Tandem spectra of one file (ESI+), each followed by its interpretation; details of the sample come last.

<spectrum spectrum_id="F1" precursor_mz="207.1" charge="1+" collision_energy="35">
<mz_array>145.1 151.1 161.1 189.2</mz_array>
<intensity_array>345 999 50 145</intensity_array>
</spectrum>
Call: Best ion formula, uncertain: C11H15N2O2+. This ion alone may not settle the call. Retention time: 853 s.

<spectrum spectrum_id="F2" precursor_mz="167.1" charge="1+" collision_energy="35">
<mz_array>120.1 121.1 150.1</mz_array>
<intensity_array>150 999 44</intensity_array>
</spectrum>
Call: Best ion formula, uncertain: C9H12NO2+. What was isolated is the M+1 isotope of that ion. Retention time: 857 s.

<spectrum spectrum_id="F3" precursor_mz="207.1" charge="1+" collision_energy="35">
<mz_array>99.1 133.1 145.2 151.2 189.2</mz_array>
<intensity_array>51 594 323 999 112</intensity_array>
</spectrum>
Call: Best ion formula, uncertain: C11H15N2O2+. This ion alone may not settle the call. Retention time: 863 s.

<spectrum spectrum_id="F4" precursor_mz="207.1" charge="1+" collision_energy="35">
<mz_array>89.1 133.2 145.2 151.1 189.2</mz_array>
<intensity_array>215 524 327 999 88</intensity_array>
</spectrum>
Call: Best ion formula, uncertain: C11H15N2O2+. This ion alone may not settle the call. Retention time: 866 s.

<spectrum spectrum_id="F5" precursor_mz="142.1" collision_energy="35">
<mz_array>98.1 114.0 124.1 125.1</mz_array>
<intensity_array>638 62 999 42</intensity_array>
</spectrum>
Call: Best ion formula, uncertain: C6H12N3O+. This scan alone may not settle the call. Retention time: 879 s.

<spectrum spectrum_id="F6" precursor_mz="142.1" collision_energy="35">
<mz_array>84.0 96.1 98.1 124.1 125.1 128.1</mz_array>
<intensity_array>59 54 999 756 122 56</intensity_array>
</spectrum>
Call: Best ion formula, uncertain: C6H12N3O+. This scan alone may not settle the call. Retention time: 883 s.

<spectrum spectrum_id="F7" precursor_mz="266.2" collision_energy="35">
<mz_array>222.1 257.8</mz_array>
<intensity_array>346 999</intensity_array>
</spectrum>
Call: Reads as multiply charged ion. This ion alone may not settle the call. The spectrum may be mixed. Retention time: 875 s.

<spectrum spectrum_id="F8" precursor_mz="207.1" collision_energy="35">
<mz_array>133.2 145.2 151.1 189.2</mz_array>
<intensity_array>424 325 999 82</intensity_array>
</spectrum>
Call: Best ion formula, uncertain: C11H15N2O2+. This ion alone may not settle the call. Retention time: 868 s.

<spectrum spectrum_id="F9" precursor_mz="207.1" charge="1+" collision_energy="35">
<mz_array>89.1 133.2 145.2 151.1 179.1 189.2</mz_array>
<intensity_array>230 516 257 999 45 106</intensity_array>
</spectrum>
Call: Best ion formula, uncertain: C11H15N2O2+. This ion alone may not settle the call. Retention time: 856 s.

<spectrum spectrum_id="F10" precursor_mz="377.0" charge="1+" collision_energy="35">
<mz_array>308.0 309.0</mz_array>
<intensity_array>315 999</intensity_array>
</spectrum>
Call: Reads as inorganic or metal-containing ion. This scan alone may not settle the call. Retention time: 843 s.

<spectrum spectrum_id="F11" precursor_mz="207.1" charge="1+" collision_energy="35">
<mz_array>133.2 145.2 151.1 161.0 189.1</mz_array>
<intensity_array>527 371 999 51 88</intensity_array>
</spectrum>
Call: Best ion formula, uncertain: C11H15N2O2+. This ion alone may not settle the call. Retention time: 849 s.

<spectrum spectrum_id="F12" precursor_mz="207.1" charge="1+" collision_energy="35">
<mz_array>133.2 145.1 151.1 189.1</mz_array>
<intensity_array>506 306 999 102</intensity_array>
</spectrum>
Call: Best ion formula, uncertain: C11H15N2O2+. This ion alone may not settle the call. Retention time: 864 s.

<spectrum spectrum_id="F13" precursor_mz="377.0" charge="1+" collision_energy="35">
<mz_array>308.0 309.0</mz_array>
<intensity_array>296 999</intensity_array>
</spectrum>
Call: Reads as inorganic or metal-containing ion. This scan alone may not settle the call. Retention time: 845 s.

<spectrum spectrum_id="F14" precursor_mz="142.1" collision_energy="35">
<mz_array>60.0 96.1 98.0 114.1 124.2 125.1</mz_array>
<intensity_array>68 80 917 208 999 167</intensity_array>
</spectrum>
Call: Best ion formula, uncertain: C6H12N3O+. This scan alone may not settle the call. Retention time: 876 s.

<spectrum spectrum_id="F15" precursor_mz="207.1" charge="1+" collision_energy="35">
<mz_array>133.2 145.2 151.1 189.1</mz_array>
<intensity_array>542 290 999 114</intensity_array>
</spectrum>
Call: Best ion formula, uncertain: C11H15N2O2+. This ion alone may not settle the call. Retention time: 854 s.

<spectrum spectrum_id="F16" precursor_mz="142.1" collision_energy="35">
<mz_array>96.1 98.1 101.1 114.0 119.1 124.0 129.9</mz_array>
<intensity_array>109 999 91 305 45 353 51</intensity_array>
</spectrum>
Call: Best ion formula, uncertain: C6H12N3O+. This scan alone may not settle the call. Retention time: 844 s.
Chance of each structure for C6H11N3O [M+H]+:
Histidinol, NC(CO)Cc1c[nH]cn1, p=0.16
something else, p=0.84

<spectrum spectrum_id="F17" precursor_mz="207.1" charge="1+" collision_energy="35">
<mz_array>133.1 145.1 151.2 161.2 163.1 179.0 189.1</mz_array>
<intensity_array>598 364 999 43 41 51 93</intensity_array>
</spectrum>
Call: Best ion formula, uncertain: C11H15N2O2+. This ion alone may not settle the call. Retention time: 858 s.

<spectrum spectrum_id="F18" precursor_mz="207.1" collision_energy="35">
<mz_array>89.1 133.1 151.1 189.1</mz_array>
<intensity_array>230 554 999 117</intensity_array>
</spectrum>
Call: Best ion formula, uncertain: C11H15N2O2+. This ion alone may not settle the call. Retention time: 847 s.

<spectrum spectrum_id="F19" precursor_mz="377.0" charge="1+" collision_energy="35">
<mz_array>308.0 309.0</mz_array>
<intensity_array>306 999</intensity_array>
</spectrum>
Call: Reads as inorganic or metal-containing ion. This scan alone may not settle the call. Retention time: 847 s.

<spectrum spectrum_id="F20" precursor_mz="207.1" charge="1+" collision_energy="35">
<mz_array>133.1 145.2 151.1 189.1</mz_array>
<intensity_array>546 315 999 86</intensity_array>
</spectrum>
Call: Best ion formula, uncertain: C11H15N2O2+. This ion alone may not settle the call. Retention time: 860 s.

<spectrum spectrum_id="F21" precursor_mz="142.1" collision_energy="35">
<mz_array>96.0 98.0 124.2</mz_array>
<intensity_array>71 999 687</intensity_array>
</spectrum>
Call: Best ion formula, uncertain: C6H12N3O+. This scan alone may not settle the call. Retention time: 874 s.

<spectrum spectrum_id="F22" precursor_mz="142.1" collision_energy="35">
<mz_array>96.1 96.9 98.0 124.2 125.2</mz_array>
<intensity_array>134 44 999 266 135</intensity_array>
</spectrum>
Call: Best ion formula, uncertain: C6H12N3O+. Retention time: 840 s.

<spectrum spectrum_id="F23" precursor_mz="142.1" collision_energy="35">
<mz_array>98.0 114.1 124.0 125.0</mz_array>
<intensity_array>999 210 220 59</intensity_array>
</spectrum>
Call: Best ion formula, uncertain: C6H12N3O+. This scan alone may not settle the call. Retention time: 842 s.

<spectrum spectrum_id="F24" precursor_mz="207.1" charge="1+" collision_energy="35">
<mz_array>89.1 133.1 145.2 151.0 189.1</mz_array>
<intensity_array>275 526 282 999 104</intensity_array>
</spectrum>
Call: Best ion formula, uncertain: C11H15N2O2+. This ion alone may not settle the call. Retention time: 848 s.

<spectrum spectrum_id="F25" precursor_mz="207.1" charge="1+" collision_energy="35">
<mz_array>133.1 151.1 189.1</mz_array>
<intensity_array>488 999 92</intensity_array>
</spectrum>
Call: Best ion formula, uncertain: C11H15N2O2+. This ion alone may not settle the call. Retention time: 851 s.

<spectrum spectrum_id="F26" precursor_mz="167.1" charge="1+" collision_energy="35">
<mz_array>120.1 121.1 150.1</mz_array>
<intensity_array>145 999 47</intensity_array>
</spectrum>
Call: Best ion formula, uncertain: C9H12NO2+. What was isolated is the M+1 isotope of that ion. Retention time: 859 s.

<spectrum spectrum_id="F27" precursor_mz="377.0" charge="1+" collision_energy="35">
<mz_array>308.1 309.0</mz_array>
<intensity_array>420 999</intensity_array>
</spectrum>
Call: Reads as inorganic or metal-containing ion. This scan alone may not settle the call. Retention time: 842 s.

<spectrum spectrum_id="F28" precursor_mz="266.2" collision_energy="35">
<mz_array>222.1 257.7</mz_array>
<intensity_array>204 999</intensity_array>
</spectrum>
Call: Reads as multiply charged ion. This ion alone may not settle the call. Retention time: 872 s.

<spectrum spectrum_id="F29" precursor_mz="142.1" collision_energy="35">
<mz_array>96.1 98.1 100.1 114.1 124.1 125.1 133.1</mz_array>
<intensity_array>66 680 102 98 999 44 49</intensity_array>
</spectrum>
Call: Best ion formula, uncertain: C6H12N3O+. This scan alone may not settle the call. Retention time: 881 s.

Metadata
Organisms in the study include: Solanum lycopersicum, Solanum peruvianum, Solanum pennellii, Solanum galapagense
Acquired on: LTQ-FT (Thermo Fisher Scientific)
Run details: cultivar: Micro-Tom; tissue: fruit; organism: Solanum lycopersicum
Title: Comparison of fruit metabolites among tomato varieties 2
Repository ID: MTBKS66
